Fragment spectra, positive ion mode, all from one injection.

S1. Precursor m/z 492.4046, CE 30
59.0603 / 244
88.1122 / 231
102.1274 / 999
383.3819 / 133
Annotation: Tentative composition C30H54NO4+. Confidence 0.65. The spectrum may be mixed. Retention time: 285 s.
Annotated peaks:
- 102.1274 C6H16N+
- 88.1122 C5H14N+

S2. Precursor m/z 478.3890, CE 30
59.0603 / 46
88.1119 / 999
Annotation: Tentative composition C29H52NO4+. Class: Steroids and steroid derivatives. Confidence 0.85. Retention time: 285 s.
Annotated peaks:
- 88.1119 C5H14N+

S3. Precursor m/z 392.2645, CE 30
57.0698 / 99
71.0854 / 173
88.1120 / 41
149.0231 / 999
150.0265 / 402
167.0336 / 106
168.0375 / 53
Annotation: Tentative composition C19H38NO7+. This ion alone may not settle the call. Confidence 0.80. The spectrum may be mixed. Retention time: 286 s.
Annotated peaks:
- 167.0336 C8H7O4+
- 149.0231 C8H5O3+
- 88.1120 C5H14N+
- 71.0854 C5H11+
- 57.0698 C4H9+

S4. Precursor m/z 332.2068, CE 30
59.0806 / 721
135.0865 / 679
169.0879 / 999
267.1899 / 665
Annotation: Tentative composition C16H30NO6+. This ion alone may not settle the call. Retention time: 286 s.

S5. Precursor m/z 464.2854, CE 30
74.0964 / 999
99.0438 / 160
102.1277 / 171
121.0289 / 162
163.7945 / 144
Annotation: Tentative composition C22H42NO9+. This ion alone may not settle the call. Confidence 0.75. The spectrum may be mixed. Retention time: 286 s.
Annotated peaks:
- 121.0289 C7H5O2+
- 102.1277 C6H16N+
- 99.0438 C5H7O2+
- 74.0964 C4H12N+

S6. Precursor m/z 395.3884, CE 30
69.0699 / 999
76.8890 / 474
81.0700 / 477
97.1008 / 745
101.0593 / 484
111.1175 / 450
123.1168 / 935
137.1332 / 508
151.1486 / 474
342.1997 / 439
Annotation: Tentatively the lipid FA 26:1 (C26H50O2, [M+H]+). Confidence 0.52. The spectrum may be mixed. Retention time: 286 s.
Annotated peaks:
- 151.1486 C11H19+
- 137.1332 C10H17+
- 123.1168 C9H15+
- 111.1175 C8H15+
- 101.0593 C5H9O2+
- 97.1008 C7H13+
- 81.0700 C6H9+
- 69.0699 C5H9+

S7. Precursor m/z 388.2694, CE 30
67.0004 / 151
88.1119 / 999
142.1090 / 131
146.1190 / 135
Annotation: Tentative composition C20H38NO6+. This ion alone may not settle the call. Confidence 0.72. The spectrum may be mixed. Retention time: 286 s.
Annotated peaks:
- 88.1119 C5H14N+

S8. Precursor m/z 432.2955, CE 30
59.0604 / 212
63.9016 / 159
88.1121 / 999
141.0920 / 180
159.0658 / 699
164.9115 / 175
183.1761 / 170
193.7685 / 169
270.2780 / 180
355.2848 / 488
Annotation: Tentative composition C22H42NO7+. A better scan would help confirm this. Confidence 0.84. The spectrum may be mixed. Retention time: 286 s.
Annotated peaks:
- 355.2848 C21H39O4+ loss of CH3NO3
- 270.2780 C17H36NO+
- 159.0658 C7H11O4+
- 88.1121 C5H14N+

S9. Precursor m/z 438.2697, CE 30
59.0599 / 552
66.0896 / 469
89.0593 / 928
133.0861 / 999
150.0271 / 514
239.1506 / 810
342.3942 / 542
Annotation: Tentative composition C20H40NO9+. This ion alone may not settle the call. Confidence 0.58. The spectrum may be mixed. Retention time: 286 s.
Annotated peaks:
- 239.1506 C13H21NO3+•
- 133.0861 C6H13O3+
- 89.0593 C4H9O2+

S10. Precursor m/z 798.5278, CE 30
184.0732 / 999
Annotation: Tentative composition C43H77NO10P+. Class: Glycerophospholipids. Confidence 0.89. Retention time: 286 s.
Annotated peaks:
- 184.0732 C5H15NO4P+

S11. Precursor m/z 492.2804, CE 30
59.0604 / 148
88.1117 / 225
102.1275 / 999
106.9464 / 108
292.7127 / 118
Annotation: Low-mass fragments fit 102.1275 C6H16N+, 88.1117 C5H14N+, 59.0604 C2H7N2+. The spectrum may be mixed. Retention time: 286 s.

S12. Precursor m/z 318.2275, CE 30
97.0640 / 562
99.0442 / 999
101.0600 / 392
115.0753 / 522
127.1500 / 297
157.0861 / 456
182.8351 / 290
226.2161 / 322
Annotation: Tentative composition C16H32NO5+. Confidence 0.52. The spectrum may be mixed. Retention time: 286 s.
Annotated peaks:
- 226.2161 C14H28NO+ loss of C2H4O4
- 157.0861 C8H13O3+
- 115.0753 C6H11O2+
- 101.0600 C5H9O2+
- 99.0442 C5H7O2+
- 97.0640 C6H9O+

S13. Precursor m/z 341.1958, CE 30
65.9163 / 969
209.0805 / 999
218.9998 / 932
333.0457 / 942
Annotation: Tentative composition C18H29O6+. This ion alone may not settle the call. Some main peaks are unassigned, so the spectrum may be mixed. The spectrum may be mixed. Retention time: 286 s.

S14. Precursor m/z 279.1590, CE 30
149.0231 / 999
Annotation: Ion formula C16H23O4+; adduct and structure open. Class: Benzene and substituted derivatives. A better scan would help confirm this. Confidence 0.98. Retention time: 287 s.
Structure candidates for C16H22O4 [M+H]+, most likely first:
- Dibutyl phthalate, CCCCOC(=O)c1ccccc1C(=O)OCCCC: 0.29
- Diisobutyl phthalate, CC(C)COC(=O)c1ccccc1C(=O)OCC(C)C: 0.05
- Octyl hydrogen phthalate, CCCCCCCCOC(=O)c1ccccc1C(=O)O: 0.03
- not listed: 0.63
Annotated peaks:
- 149.0231 C8H5O3+

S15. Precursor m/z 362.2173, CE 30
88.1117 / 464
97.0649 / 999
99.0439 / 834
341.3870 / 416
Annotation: Tentative composition C17H32NO7+. Confidence 0.83. Retention time: 287 s.
Annotated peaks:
- 99.0439 C5H7O2+
- 97.0649 C6H9O+

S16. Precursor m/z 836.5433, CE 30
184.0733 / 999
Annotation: [M+H]+ of C46H78NO10P; a weak lead is CCCc1oc(CCCCCCCCC(=O)OCC(COP(=O)([O-])OCC[N+](C)(C)C)OC(=O)CCCC=CCC=CCC=CCC=CCCCCCO)c(C)c1C or something close to it. Class: Glycerophospholipids. Confidence 0.52. Retention time: 287 s.
Annotated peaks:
- 184.0733 C5H15NO4P+

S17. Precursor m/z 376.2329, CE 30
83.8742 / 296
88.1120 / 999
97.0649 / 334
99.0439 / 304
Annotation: Tentative composition C18H34NO7+. Confidence 0.51. Retention time: 287 s.
Annotated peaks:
- 99.0439 C5H7O2+
- 97.0649 C6H9O+
- 88.1120 C5H14N+

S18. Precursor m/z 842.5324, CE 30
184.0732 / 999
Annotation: Tentative composition C46H78NNaO9P+. This ion alone may not settle the call. Confidence 0.77. Retention time: 287 s.

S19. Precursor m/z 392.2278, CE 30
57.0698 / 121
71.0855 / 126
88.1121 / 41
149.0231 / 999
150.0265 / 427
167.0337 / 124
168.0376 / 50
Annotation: Tentative composition C18H34NO8+. The call may need more than this one scan. Confidence 0.67. The spectrum may be mixed. Retention time: 287 s.
Annotated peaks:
- 167.0337 C8H7O4+
- 149.0231 C8H5O3+
- 71.0855 C5H11+
- 57.0698 C4H9+

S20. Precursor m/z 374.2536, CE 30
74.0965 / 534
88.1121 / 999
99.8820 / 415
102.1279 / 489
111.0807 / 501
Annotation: Tentative composition C19H36NO6+. Confidence 0.89. The spectrum may be mixed. Retention time: 287 s.
Annotated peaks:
- 111.0807 C7H11O+
- 102.1279 C6H16N+
- 88.1121 C5H14N+
- 74.0965 C4H12N+

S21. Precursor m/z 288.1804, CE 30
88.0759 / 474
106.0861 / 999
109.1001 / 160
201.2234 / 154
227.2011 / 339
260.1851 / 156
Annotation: Ion formula C14H26NO5+; adduct and structure open. A better scan would help confirm this. Confidence 0.91. The spectrum may be mixed. Retention time: 288 s.
Annotated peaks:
- 260.1851 C13H26NO4+ loss of CO
- 109.1001 C8H13+
- 106.0861 C4H12NO2+
- 88.0759 C4H10NO+

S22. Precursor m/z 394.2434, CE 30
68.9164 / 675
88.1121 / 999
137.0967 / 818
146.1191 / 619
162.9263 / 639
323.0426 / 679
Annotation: Tentative composition C18H36NO8+. This ion alone may not settle the call. Some main peaks are unassigned, so the spectrum may be mixed. The spectrum may be mixed. Retention time: 288 s.

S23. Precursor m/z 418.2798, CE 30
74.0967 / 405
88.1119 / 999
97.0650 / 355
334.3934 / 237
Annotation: Tentative composition C21H40NO7+. A better scan would help confirm this. Confidence 0.88. The spectrum may be mixed. Retention time: 288 s.
Annotated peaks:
- 97.0650 C6H9O+
- 88.1119 C5H14N+
- 74.0967 C4H12N+

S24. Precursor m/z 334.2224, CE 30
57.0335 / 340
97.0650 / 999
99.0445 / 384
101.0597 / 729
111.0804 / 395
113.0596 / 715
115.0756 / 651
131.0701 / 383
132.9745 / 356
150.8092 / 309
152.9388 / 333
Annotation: Likely formula C16H28O6 ([M+NH4]+, ion C16H32NO6+). Confidence 0.73. The spectrum may be mixed. Retention time: 289 s.
Annotated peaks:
- 131.0701 C6H11O3+
- 115.0756 C6H11O2+
- 113.0596 C6H9O2+
- 111.0804 C7H11O+
- 101.0597 C5H9O2+
- 99.0445 C5H7O2+
- 97.0650 C6H9O+
- 57.0335 C3H5O+

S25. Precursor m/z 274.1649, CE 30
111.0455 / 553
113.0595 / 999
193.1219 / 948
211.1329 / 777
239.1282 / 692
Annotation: Tentative composition C13H24NO5+. Confidence 0.54. Retention time: 289 s.
Annotated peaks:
- 239.1282 C13H19O4+ loss of H2O + NH3
- 211.1329 C12H19O3+ loss of CH5NO2
- 193.1219 C12H17O2+ loss of CH7NO3
- 113.0595 C6H9O2+

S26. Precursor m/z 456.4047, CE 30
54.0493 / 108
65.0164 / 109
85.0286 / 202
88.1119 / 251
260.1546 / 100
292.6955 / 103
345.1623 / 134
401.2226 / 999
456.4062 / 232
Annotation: Ion formula C27H54NO4+; adduct and structure open. A better scan would help confirm this. Some main peaks are unassigned, so the spectrum may be mixed. The spectrum may be mixed. Retention time: 289 s.

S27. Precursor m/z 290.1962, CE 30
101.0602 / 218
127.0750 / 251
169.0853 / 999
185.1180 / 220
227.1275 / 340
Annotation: Likely formula C14H24O5 ([M+NH4]+, ion C14H28NO5+). The spectrum may be mixed. Retention time: 289 s.

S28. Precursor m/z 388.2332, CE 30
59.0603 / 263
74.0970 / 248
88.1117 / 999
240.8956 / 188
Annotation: Tentative composition C19H34NO7+. A better scan would help confirm this. Confidence 0.80. The spectrum may be mixed. Retention time: 289 s.
Annotated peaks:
- 88.1117 C5H14N+
- 74.0970 C4H12N+

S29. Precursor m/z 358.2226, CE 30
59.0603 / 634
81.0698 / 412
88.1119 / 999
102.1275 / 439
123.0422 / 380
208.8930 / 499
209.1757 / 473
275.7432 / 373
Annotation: Tentative composition C18H32NO6+. A better scan would help confirm this. The spectrum may be mixed. Retention time: 289 s.

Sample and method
Source: Caenorhabditis elegans
Mass spectrometer: Thermo Orbitrap ID-X Tribrid
Genotype: wild type
Medium: NGM plates with OP50, 51 mM NaCl
Method: positive mode lipidomics, C18
Material: whole worms (day 1 adults)
Time: day 1 adult
Sample metadata: sample source: C.Elegans tissue
Data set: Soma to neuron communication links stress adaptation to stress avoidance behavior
